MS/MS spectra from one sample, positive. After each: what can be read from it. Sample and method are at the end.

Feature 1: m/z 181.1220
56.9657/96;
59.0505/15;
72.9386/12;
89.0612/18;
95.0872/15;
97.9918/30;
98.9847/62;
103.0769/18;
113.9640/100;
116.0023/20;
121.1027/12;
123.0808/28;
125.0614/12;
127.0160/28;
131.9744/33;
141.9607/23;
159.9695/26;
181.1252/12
C11H17O2+; most likely C11H16O2 as [M+H]+. No structure assigned. Some main peaks are unassigned, so the spectrum may be mixed. Eluted at 5.6 min.

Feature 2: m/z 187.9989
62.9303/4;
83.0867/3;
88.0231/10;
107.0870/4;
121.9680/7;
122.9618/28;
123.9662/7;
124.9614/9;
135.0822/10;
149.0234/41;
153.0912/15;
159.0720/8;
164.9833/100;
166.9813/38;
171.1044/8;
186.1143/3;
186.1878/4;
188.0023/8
Likely inorganic or metal-containing ion. Eluted at 5.6 min.

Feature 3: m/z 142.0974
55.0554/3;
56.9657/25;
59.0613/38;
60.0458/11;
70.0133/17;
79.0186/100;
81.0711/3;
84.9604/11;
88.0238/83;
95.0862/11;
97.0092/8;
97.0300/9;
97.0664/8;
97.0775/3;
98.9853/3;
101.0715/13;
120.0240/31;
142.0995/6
Tentative composition C6H12N3O+. The call may need more than this one scan. Some main peaks are unassigned, so the spectrum may be mixed. Eluted at 5.6 min.

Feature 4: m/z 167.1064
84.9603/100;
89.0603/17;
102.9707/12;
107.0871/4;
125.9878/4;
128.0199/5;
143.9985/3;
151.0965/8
Tentative composition C10H15O2+. Some main peaks are unassigned, so the spectrum may be mixed. Eluted at 5.6 min.

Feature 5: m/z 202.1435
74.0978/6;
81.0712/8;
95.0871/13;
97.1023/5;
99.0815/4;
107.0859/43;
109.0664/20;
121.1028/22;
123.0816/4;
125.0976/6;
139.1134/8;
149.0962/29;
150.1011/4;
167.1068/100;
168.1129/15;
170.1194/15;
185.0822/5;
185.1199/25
The ion is C10H20NO3+. This scan alone may not settle the call. Eluted at 5.6 min.
Peaks: m/z 97.1023 C7H13+ (C3H7NO3 lost); m/z 99.0815 C6H11O+ (C4H9NO2 lost); m/z 107.0859 C8H11+ (C2H9NO3 lost); m/z 123.0816 C8H11O+ (C2H9NO2 lost); m/z 149.0962 C10H13O+ (2 H2O + NH3 lost); m/z 167.1068 C10H15O2+ (H2O + NH3 lost)

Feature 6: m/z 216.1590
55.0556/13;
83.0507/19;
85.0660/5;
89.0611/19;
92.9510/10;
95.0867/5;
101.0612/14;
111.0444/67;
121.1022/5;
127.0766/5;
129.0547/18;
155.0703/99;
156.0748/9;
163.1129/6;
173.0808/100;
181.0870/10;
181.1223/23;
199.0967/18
C11H22NO3+; most likely C11H18O3 as [M+NH4]+. No structure assigned. Eluted at 5.6 min.

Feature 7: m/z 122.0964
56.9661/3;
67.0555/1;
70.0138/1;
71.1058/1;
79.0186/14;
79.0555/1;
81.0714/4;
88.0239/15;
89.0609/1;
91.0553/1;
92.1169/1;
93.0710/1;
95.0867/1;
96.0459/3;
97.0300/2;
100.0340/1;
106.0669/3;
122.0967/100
The ion is C8H12N+. This scan alone may not settle the call. Eluted at 5.6 min.

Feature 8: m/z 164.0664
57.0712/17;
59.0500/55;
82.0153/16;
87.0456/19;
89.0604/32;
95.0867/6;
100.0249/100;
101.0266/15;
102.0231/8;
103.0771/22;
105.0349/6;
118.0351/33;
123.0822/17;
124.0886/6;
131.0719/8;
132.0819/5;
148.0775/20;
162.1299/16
Likely magnesium adduct ion: MgC6H10N3O+. This scan alone may not settle the call. Eluted at 5.6 min.

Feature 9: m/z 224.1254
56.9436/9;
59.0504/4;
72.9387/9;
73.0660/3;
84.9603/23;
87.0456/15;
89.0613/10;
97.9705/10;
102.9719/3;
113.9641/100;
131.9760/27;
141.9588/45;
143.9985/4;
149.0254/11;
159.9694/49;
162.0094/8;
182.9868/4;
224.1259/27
Likely inorganic or metal-containing ion. Eluted at 5.6 min.

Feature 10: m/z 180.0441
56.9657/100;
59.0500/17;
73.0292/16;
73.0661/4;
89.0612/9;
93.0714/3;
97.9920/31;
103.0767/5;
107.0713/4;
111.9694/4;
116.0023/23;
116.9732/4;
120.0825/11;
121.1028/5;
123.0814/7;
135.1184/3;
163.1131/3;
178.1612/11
Likely calcium adduct ion: CaC6H10N3O+. Eluted at 5.6 min.

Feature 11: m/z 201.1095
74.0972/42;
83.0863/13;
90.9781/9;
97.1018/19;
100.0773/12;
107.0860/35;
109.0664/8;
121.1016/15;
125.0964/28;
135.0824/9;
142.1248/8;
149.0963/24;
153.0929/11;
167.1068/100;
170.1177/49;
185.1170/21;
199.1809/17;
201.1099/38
Tentative composition C8H18NaO4+. Another ion of the same compound would help confirm this. Some main peaks are unassigned, so the spectrum may be mixed. Eluted at 5.6 min.

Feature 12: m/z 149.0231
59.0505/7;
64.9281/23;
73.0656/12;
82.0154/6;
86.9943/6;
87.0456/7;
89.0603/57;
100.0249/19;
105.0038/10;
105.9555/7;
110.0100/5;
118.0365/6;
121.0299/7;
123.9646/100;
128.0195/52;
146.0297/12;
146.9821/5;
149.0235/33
Tentative composition C8H5O3+. May be an in-source fragment. Some main peaks are unassigned, so the spectrum may be mixed. Eluted at 5.6 min.

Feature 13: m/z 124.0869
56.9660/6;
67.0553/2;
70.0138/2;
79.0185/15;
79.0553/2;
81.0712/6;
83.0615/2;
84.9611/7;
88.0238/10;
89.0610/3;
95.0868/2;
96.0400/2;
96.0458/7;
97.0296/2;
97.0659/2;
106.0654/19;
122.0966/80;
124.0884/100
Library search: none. Formula: undetermined. Eluted at 5.6 min.

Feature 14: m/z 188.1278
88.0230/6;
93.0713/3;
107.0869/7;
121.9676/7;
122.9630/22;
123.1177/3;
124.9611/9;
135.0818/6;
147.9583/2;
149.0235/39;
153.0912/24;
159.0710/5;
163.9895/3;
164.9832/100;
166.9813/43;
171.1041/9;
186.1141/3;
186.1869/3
C9H18NO3+; most likely C9H14O3 as [M+NH4]+. No structure assigned. Some main peaks are unassigned, so the spectrum may be mixed. Eluted at 5.6 min.

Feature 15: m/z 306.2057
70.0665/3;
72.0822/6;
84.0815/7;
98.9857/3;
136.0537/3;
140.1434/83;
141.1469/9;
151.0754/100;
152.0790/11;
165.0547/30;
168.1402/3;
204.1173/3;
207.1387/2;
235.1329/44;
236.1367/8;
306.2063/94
Tentatively 1-(3,4-dimethoxyphenyl)-2-pyrrolidin-1-ylhexan-1-one, CCCCC(C(=O)c1ccc(OC)c(OC)c1)N1CCCC1 (C18H27NO3, [M+H]+). Eluted at 5.6 min.
Ranked candidates for C18H27NO3 [M+H]+: 1-(3,4-dimethoxyphenyl)-2-pyrrolidin-1-ylhexan-1-one, CCCCC(C(=O)c1ccc(OC)c(OC)c1)N1CCCC1, p=0.64; COc1ccc(C(=O)C(CC(C)C)N2CCCC2)cc1OC (in silico), p=0.03; not listed, p=0.33
Peaks: m/z 84.0815 C5H10N+; m/z 140.1434 C9H18N+ (C9H10O3 lost); m/z 151.0754 C9H11O2+ (C9H17NO lost); m/z 165.0547 C9H9O3+ (C9H19N lost); m/z 235.1329 C14H19O3+ (C4H9N lost); m/z 306.2063 C18H28NO3+ (precursor)

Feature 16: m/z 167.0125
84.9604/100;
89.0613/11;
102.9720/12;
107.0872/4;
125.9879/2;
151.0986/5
Likely inorganic or metal-containing ion. Eluted at 5.6 min.

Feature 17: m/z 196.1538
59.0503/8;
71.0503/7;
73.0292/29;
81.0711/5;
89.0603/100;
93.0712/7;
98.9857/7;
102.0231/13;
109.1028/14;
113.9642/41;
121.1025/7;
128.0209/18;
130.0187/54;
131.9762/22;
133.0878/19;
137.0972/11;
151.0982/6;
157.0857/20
C8H22NO4+; most likely C8H18O4 as [M+NH4]+. No structure assigned. Some main peaks are unassigned, so the spectrum may be mixed. Eluted at 5.6 min.

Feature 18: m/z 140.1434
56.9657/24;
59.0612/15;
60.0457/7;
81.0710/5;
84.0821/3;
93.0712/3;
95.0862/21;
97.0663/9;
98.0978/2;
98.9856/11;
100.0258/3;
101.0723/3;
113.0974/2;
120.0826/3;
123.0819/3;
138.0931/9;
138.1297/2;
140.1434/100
The ion is C9H18N+. Another ion of the same compound would help confirm this. Eluted at 5.7 min.

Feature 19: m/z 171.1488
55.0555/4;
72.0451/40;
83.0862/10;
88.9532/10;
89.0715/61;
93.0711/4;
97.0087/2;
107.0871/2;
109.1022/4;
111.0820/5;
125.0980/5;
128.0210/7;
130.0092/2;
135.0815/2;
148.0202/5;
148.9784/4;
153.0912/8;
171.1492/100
C9H19N2O+; most likely C9H18N2O as [M+H]+. No structure assigned. Eluted at 5.7 min.
Ranked candidates for C9H18N2O [M+H]+: 3-Cyclohexyl-1,1-dimethylurea, CN(C)C(=O)NC1CCCCC1, p=0.48; not listed, p=0.52
Peaks: m/z 72.0451 C3H6NO+ (C6H13N lost); m/z 83.0862 C6H11+ (C3H8N2O lost); m/z 89.0715 C3H9N2O+ (C6H10 lost); m/z 109.1022 C8H13+ (CH6N2O lost); m/z 171.1492 C9H19N2O+ (precursor)

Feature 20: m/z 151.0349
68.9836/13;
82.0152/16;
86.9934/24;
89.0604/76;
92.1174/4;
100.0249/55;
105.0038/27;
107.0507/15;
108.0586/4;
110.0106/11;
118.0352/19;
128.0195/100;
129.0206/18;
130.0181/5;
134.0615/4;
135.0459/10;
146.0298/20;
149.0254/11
Likely magnesium adduct ion: MgC5H7N2O2+. Eluted at 5.7 min.

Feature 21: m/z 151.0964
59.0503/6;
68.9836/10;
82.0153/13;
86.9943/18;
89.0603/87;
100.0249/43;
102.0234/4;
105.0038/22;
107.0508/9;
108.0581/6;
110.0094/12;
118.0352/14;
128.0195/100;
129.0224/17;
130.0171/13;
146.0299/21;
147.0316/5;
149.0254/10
The ion is C6H15O4+. Some main peaks are unassigned, so the spectrum may be mixed. Eluted at 5.7 min.

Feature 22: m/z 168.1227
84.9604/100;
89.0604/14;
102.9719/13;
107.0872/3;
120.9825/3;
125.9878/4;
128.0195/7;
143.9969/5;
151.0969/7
The ion is C6H18NO4+. Some main peaks are unassigned, so the spectrum may be mixed. Eluted at 5.7 min.

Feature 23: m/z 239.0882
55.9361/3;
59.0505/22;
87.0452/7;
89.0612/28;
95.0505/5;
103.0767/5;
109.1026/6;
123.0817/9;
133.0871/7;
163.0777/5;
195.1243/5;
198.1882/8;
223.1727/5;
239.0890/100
Tentative composition C10H16NaO5+. Another ion of the same compound would help confirm this. Eluted at 5.7 min.

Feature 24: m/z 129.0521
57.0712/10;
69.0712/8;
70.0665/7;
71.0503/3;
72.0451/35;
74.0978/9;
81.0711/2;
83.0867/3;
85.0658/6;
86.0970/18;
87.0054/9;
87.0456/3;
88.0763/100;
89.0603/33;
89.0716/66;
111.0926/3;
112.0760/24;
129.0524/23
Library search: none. Formula: undetermined. Low-mass fragments fit 89.0603 C4H9O2+, 72.0451 C3H6NO+. Possible markers: 89.0603 (polyethylene glycol unit). Eluted at 5.7 min.

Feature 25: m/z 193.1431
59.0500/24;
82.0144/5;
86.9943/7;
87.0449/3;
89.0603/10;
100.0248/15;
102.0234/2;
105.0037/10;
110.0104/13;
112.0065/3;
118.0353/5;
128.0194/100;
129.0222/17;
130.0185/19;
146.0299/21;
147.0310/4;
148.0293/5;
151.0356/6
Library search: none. Formula: undetermined. Low-mass fragments fit 89.0603 C4H9O2+, 59.0500 C3H7O+. Eluted at 5.7 min.

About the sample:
Study organism: Law enforcement seizures, Powder
Sample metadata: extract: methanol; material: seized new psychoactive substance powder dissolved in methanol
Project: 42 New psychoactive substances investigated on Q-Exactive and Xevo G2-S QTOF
